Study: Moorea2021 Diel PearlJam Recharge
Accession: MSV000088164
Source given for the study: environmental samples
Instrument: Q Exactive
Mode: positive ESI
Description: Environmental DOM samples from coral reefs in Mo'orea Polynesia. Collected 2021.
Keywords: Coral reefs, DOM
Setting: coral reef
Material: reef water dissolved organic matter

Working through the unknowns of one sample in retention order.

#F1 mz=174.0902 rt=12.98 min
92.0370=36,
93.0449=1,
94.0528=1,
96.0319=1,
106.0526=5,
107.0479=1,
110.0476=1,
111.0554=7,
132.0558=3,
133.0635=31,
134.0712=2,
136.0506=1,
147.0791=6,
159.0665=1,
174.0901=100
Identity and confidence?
Neutral losses: HCN to 147.0791. Small ions: 134.0712 C7H8N3+, 132.0558 C7H6N3+.

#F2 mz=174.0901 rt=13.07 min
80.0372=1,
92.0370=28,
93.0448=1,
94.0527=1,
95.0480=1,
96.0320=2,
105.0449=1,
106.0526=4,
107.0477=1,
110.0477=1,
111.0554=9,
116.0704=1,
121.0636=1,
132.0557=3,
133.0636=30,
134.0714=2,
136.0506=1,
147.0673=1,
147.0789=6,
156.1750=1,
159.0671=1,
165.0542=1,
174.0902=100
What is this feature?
Neutral losses: HCN to 147.0789. Small ions: 134.0714 C7H8N3+, 132.0557 C7H6N3+.

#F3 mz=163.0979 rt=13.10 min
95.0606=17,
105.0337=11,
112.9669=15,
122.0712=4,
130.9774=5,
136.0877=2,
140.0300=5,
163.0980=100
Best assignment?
The ion is C8H11N4+. A better scan would help confirm this.
